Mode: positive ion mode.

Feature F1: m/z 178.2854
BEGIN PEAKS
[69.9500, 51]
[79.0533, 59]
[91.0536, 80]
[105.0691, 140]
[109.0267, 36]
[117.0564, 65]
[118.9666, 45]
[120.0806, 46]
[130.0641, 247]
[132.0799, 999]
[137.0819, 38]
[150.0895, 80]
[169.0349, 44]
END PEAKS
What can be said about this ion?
No confident formula. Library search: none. tR 841 s.

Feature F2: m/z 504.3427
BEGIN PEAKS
[55.0540, 31]
[67.0539, 26]
[69.0695, 56] "C5H9+"
[71.0725, 81]
[73.0465, 22]
[81.0695, 44] "C6H9+"
[83.0851, 46] "C6H11+"
[86.0959, 999] "C5H12N+"
[91.0568, 26]
[95.0850, 49] "C7H11+"
[97.1007, 32]
[109.1006, 22]
[121.1005, 30]
[124.9992, 232] "C2H6O4P+"
[135.1164, 26]
[149.0440, 24]
[163.0148, 297] "C5H8O4P+"
[167.0546, 57]
[168.0548, 20]
[181.0253, 78] "C5H10O5P+"
[184.0726, 94] "C5H15NO4P+"
[299.0602, 44]
[300.0615, 42]
[301.0601, 20]
[309.2771, 24]
[445.2690, 127] "C23H42O6P+ (loss of C3H9N)"
[504.3421, 840] "C26H51NO6P+ precursor"
END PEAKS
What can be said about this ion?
Tentative composition C26H51NO6P+. Class: Glycerophospholipids. (p = 0.84). tR 841 s.

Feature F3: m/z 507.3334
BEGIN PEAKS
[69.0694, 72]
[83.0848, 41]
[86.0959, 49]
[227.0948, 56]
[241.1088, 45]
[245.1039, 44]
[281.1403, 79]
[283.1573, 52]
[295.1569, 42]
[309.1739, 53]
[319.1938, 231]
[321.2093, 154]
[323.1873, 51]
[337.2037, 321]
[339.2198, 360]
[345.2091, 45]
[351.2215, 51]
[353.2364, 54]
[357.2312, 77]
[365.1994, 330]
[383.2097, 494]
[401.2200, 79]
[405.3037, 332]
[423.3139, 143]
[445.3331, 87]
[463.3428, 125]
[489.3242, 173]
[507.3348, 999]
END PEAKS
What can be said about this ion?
Neutral losses: CO2 to 463.3428. Low-mass fragments fit 86.0959 C5H12N+, 83.0848 C6H11+, 69.0694 C5H9+. Candidate ion formulas, none certain: C27H47N4O3S+, score 0.10. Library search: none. tR 844 s.

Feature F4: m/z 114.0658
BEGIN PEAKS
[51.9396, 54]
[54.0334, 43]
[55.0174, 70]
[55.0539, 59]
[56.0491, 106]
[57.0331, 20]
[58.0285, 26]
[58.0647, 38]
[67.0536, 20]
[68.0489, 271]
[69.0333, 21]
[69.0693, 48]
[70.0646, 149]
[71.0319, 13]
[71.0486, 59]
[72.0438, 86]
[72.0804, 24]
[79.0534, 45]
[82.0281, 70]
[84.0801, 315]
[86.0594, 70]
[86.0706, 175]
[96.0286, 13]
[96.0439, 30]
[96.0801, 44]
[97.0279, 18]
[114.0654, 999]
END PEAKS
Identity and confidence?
Ion C4H8N3O+, likely [M+H]+ of C4H7N3O; structure open. tR 843 s.

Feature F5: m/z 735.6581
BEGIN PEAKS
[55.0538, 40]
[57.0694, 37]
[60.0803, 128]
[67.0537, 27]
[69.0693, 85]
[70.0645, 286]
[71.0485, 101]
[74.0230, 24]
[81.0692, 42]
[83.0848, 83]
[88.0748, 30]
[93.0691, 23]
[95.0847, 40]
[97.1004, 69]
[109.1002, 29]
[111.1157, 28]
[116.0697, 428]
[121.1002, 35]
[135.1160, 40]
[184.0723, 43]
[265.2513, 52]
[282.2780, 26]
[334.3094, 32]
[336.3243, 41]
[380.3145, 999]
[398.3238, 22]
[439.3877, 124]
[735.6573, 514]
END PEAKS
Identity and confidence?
Candidate ion formulas, none certain: C45H87N2O5+, score 0.73. If C45H87N2O5+: peaks explained: 439.3877 C26H51N2O3+, 380.3145 C23H42NO3+, 336.3243 C22H42NO+, 265.2513 C18H33O+, 116.0697 C5H10NO2+, 97.1004 C7H13+, 95.0847 C7H11+, 83.0848 C6H11+, 81.0692 C6H9+, 71.0485 C4H7O+, 70.0645 C4H8N+, 69.0693 C5H9+, 60.0803 C3H10N+, 55.0538 C4H7+. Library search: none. tR 842 s.

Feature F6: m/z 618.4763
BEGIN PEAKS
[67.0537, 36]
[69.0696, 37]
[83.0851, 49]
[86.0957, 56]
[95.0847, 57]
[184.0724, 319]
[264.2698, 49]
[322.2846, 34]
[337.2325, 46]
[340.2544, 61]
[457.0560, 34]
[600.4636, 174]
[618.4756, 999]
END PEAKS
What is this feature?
Neutral losses: H2O to 600.4636. Low-mass fragments fit 95.0847 C7H11+, 86.0957 C5H12N+, 83.0851 C6H11+, 69.0696 C5H9+, 67.0537 C5H7+. No confident formula. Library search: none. tR 843 s.

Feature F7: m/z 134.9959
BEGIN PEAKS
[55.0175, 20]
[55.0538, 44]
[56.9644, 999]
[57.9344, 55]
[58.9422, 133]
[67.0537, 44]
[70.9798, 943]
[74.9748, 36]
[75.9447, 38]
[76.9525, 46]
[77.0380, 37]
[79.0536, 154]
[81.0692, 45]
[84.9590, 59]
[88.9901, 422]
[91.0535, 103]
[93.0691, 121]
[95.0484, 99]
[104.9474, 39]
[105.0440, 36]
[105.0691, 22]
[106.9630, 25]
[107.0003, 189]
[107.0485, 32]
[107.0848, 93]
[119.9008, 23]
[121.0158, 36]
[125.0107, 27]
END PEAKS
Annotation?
Reads as calcium adduct ion (CaC2H7O4+). (p = 0.93). tR 844 s.

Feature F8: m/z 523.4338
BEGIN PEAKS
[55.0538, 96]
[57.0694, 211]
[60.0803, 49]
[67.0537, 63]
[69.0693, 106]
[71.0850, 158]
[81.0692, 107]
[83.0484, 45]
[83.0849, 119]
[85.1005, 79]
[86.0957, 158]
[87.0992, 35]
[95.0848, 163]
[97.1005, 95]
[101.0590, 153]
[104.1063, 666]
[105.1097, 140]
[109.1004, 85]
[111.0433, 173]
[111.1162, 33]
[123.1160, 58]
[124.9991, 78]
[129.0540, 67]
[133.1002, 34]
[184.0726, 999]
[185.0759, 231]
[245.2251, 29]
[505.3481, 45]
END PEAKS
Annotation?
Low-mass fragments fit 129.0540 C6H9O3+, 123.1160 C9H15+, 111.0433 C6H7O2+, 109.1004 C8H13+, 104.1063 C5H14NO+, 101.0590 C5H9O2+, 97.1005 C7H13+, 95.0848 C7H11+, 86.0957 C5H12N+, 85.1005 C6H13+, 83.0849 C6H11+, 81.0692 C6H9+, 71.0850 C5H11+, 69.0693 C5H9+, 67.0537 C5H7+, 57.0694 C4H9+, 55.0538 C4H7+. No confident formula. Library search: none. tR 842 s.

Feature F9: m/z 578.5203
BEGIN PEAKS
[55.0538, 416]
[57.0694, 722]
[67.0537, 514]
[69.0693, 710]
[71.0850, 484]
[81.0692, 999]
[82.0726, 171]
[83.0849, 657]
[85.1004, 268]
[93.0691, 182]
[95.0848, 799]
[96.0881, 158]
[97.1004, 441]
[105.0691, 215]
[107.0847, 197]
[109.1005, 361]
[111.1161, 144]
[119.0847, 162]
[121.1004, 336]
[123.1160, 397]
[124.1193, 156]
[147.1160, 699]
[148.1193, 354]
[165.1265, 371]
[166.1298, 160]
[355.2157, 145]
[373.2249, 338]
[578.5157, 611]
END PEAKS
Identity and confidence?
Tentative composition C37H69O4+. tR 841 s.

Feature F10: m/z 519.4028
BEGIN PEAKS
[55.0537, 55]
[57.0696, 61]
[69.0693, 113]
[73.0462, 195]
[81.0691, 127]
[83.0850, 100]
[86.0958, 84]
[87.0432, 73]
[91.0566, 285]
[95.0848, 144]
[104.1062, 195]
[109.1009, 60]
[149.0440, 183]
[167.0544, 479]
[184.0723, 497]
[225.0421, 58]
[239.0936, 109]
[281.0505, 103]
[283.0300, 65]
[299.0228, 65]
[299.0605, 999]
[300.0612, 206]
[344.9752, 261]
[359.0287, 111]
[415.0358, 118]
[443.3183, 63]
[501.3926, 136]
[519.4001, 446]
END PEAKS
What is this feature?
Low-mass fragments fit 109.1009 C8H13+, 104.1062 C5H14NO+, 95.0848 C7H11+, 87.0432 C4H7O2+, 86.0958 C5H12N+, 83.0850 C6H11+, 81.0691 C6H9+, 69.0693 C5H9+, 57.0696 C4H9+, 55.0537 C4H7+. No confident formula. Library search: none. tR 840 s.

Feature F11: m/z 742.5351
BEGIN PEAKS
[55.0538, 204] "C4H7+"
[57.0694, 154] "C4H9+"
[67.0537, 480] "C5H7+"
[69.0693, 403] "C5H9+"
[79.0535, 105] "C6H7+"
[81.0692, 722] "C6H9+"
[83.0848, 359] "C6H11+"
[86.0958, 127] "C5H12N+"
[93.0691, 135] "C7H9+"
[95.0848, 638] "C7H11+"
[97.1004, 246] "C7H13+"
[104.1060, 67] "C5H14NO+"
[107.0846, 151] "C8H11+"
[109.1003, 307] "C8H13+"
[111.1159, 101] "C8H15+"
[121.1003, 254] "C9H13+"
[123.1158, 183] "C9H15+"
[124.9986, 67] "C2H6O4P+"
[133.1008, 72] "C10H13+"
[135.1159, 226] "C10H15+"
[137.1312, 76] "C10H17+"
[149.1312, 75] "C11H17+"
[163.1484, 67]
[184.0724, 975] "C5H15NO4P+"
[263.2370, 104]
[265.2515, 91] "C18H33O+"
[306.2772, 113] "C20H36NO+"
[601.5176, 999]
END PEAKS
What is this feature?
Composition C41H77NO8P+; not identified further. Class: Glycerophospholipids. (p = 1.00). tR 842 s.

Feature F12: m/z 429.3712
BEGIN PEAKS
[57.0694, 237] "C4H9+"
[69.0693, 93] "C5H9+"
[71.0849, 125] "C5H11+"
[73.0462, 194]
[81.0693, 72] "C6H9+"
[85.1004, 76] "C6H13+"
[91.0567, 252]
[95.0848, 99] "C7H11+"
[97.1005, 43] "C7H13+"
[109.1003, 62] "C8H13+"
[149.0438, 72]
[149.0953, 101] "C10H13O+"
[163.1111, 199] "C11H15O+"
[165.0903, 999] "C10H13O2+"
[167.0546, 151]
[175.1109, 69] "C12H15O+"
[177.0902, 142] "C11H13O2+"
[191.1060, 131] "C12H15O2+"
[205.1218, 141] "C13H17O2+"
[219.1377, 70]
[225.0418, 48]
[233.1534, 45]
[309.2114, 51]
[327.2205, 174]
[345.2312, 75]
[359.0284, 218]
[360.0292, 64]
[429.3729, 260] "C29H49O2+ precursor"
END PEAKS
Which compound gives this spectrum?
Tentative composition C29H49O2+. (p = 0.58). tR 838 s.
Ranked candidates: Cc1c(C)c2c(c(C)c1O)C=CC(C)(CCCC(C)CCCC(C)CCCC(C)C)O2 as [M+H]+ 0.14; Cc1c(C)c2c(c(C)c1O)CCC(C)(CCCC(C)CCCC(C)CCCC(C)(C)O)O2 as [M+H-H2O]+ 0.09; not listed 0.77

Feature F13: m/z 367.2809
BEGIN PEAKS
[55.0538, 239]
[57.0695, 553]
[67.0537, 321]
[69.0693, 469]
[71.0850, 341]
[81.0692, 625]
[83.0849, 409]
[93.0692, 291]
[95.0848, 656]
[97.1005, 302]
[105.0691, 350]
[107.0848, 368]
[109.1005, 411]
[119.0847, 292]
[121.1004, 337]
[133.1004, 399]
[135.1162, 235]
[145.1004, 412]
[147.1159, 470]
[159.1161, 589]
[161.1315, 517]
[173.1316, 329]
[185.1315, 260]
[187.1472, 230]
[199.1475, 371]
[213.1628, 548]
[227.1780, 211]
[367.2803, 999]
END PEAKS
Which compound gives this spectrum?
Low-mass fragments fit 161.1315 C12H17+, 159.1161 C12H15+, 147.1159 C11H15+, 145.1004 C11H13+, 135.1162 C10H15+, 133.1004 C10H13+, 121.1004 C9H13+, 119.0847 C9H11+, 109.1005 C8H13+, 107.0848 C8H11+, 105.0691 C8H9+, 97.1005 C7H13+, 95.0848 C7H11+, 93.0692 C7H9+, 83.0849 C6H11+, 81.0692 C6H9+, 71.0850 C5H11+, 69.0693 C5H9+, 67.0537 C5H7+, 57.0695 C4H9+, 55.0538 C4H7+. No confident formula. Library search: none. tR 839 s.

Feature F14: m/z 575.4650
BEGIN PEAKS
[55.0539, 300] "C4H7+"
[57.0695, 536] "C4H9+"
[67.0538, 673] "C5H7+"
[69.0694, 490] "C5H9+"
[71.0851, 360] "C5H11+"
[79.0538, 171] "C6H7+"
[81.0694, 966] "C6H9+"
[83.0850, 454] "C6H11+"
[85.1007, 249] "C6H13+"
[93.0694, 270] "C7H9+"
[95.0850, 999] "C7H11+"
[97.1007, 336] "C7H13+"
[105.0693, 88] "C8H9+"
[107.0850, 218] "C8H11+"
[109.1007, 494] "C8H13+"
[111.1164, 94] "C8H15+"
[119.0850, 108] "C9H11+"
[121.1008, 343] "C9H13+"
[123.1164, 263] "C9H15+"
[133.1007, 102] "C10H13+"
[135.1164, 198] "C10H15+"
[137.1322, 126] "C10H17+"
[139.1113, 176] "C9H15O+"
[149.1321, 116] "C11H17+"
[184.0730, 101]
[263.2374, 116]
[279.2325, 130]
[557.4598, 128]
END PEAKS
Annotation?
Tentative composition C36H63O5+. Class: Glycerolipids. (p = 0.86). tR 838 s.

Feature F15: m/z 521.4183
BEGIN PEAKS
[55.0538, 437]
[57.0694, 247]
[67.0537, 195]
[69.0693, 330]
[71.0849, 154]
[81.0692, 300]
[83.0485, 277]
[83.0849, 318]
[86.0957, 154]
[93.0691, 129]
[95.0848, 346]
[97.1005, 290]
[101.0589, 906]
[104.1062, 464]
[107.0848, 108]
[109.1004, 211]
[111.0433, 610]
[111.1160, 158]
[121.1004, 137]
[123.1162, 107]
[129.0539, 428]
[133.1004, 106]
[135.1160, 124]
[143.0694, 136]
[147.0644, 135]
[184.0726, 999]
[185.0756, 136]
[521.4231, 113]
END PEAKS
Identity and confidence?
Low-mass fragments fit 147.0644 C6H11O4+, 143.0694 C7H11O3+, 135.1160 C10H15+, 133.1004 C10H13+, 129.0539 C6H9O3+, 123.1162 C9H15+, 121.1004 C9H13+, 111.1160 C8H15+, 111.0433 C6H7O2+, 109.1004 C8H13+, 107.0848 C8H11+, 104.1062 C5H14NO+, 101.0589 C5H9O2+, 97.1005 C7H13+, 95.0848 C7H11+, 93.0691 C7H9+, 86.0957 C5H12N+, 83.0849 C6H11+, 83.0485 C5H7O+, 81.0692 C6H9+, 71.0849 C5H11+, 69.0693 C5H9+, 67.0537 C5H7+, 57.0694 C4H9+, 55.0538 C4H7+. No confident formula. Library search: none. tR 838 s.

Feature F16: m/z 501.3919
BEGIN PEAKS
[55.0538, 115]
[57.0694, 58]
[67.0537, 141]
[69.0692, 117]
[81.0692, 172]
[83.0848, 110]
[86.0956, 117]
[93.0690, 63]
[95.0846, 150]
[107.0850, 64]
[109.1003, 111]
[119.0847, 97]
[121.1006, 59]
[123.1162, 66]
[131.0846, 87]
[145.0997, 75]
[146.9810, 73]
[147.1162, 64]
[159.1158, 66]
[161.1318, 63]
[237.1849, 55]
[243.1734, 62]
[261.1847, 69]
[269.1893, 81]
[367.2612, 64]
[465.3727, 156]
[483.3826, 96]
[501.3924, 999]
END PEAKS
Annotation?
Low-mass fragments fit 161.1318 C12H17+, 159.1158 C12H15+, 147.1162 C11H15+, 145.0997 C11H13+, 131.0846 C10H11+, 123.1162 C9H15+, 121.1006 C9H13+, 119.0847 C9H11+, 109.1003 C8H13+, 107.0850 C8H11+, 95.0846 C7H11+, 93.0690 C7H9+, 86.0956 C5H12N+, 83.0848 C6H11+, 81.0692 C6H9+, 69.0692 C5H9+, 67.0537 C5H7+, 57.0694 C4H9+, 55.0538 C4H7+. No confident formula. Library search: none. tR 840 s.

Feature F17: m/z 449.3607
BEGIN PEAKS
[55.0539, 89] "C4H7+"
[57.0694, 140] "C4H9+"
[67.0537, 279] "C5H7+"
[69.0694, 236] "C5H9+"
[71.0849, 104] "C5H11+"
[81.0693, 381] "C6H9+"
[83.0851, 124] "C6H11+"
[93.0692, 168] "C7H9+"
[95.0849, 399] "C7H11+"
[97.1007, 127] "C7H13+"
[105.0690, 97] "C8H9+"
[107.0846, 169] "C8H11+"
[109.1004, 219] "C8H13+"
[119.0852, 130] "C9H11+"
[121.1003, 170] "C9H13+"
[123.1162, 99] "C9H15+"
[131.0849, 97] "C10H11+"
[135.1163, 91] "C10H15+"
[149.1309, 105] "C11H17+"
[161.1324, 122]
[173.1319, 87] "C13H17+"
[187.1482, 90]
[389.3406, 271]
[395.3276, 102] "C28H43O+ (loss of 3 H2O)"
[403.3558, 167]
[413.3401, 513]
[431.3505, 341]
[449.3592, 999] "C28H49O4+ precursor"
END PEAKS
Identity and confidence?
Composition C28H49O4+; not identified further. (p = 1.00). tR 841 s.

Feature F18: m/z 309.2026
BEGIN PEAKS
[55.0538, 276] "C4H7+"
[57.0695, 152] "C4H9+"
[67.0537, 138] "C5H7+"
[69.0693, 342] "C5H9+"
[71.0850, 61] "C5H11+"
[79.0539, 101] "C6H7+"
[81.0692, 260] "C6H9+"
[83.0848, 93] "C6H11+"
[93.0692, 171] "C7H9+"
[95.0847, 242] "C7H11+"
[97.1002, 112] "C7H13+"
[107.0846, 108] "C8H11+"
[109.1004, 218] "C8H13+"
[111.0412, 62] "C4H8NaO2+"
[111.0798, 81] "C7H11O+"
[111.1161, 78] "C8H15+"
[119.0849, 113] "C9H11+"
[121.1005, 100] "C9H13+"
[123.0797, 65] "C8H11O+"
[123.1158, 79] "C9H15+"
[147.1159, 65] "C11H15+"
[149.1326, 75]
[151.1113, 74] "C10H15O+"
[153.1256, 65] "C10H17O+"
[221.1504, 90] "C12H22NaO2+ (loss of C4H8O2)"
[263.2361, 77]
[291.2309, 420]
[309.2026, 999] "C16H30NaO4+ precursor"
END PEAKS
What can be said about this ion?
Composition C16H30NaO4+; not identified further. Class: Carboxylic acids and derivatives. A better scan would help confirm this. (p = 0.92). tR 843 s.

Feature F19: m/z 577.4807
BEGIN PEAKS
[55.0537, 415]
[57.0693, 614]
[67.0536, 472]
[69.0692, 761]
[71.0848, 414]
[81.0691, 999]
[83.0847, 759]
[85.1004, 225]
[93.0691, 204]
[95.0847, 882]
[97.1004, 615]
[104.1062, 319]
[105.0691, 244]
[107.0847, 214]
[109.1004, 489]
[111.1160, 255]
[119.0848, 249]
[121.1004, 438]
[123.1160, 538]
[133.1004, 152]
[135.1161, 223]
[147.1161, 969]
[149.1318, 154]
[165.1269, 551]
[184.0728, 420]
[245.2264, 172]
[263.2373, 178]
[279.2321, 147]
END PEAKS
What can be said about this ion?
Low-mass fragments fit 149.1318 C11H17+, 147.1161 C11H15+, 135.1161 C10H15+, 133.1004 C10H13+, 123.1160 C9H15+, 121.1004 C9H13+, 119.0848 C9H11+, 111.1160 C8H15+, 109.1004 C8H13+, 107.0847 C8H11+, 105.0691 C8H9+, 104.1062 C5H14NO+, 97.1004 C7H13+, 95.0847 C7H11+, 93.0691 C7H9+, 85.1004 C6H13+, 83.0847 C6H11+, 81.0691 C6H9+, 71.0848 C5H11+, 69.0692 C5H9+, 67.0536 C5H7+, 57.0693 C4H9+, 55.0537 C4H7+. No confident formula. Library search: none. tR 838 s.

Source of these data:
Organism: Homo sapiens
Instrument: Orbitrap Fusion Lumos
Study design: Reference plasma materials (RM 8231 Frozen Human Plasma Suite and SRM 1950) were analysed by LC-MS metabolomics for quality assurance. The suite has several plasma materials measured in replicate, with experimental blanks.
Run details: material: plasma (NIST RM 8231 suite); extract: cold ethanol protein precipitation; method: C18 HSS T3, positive mode; group: suite 1 material C
Dataset: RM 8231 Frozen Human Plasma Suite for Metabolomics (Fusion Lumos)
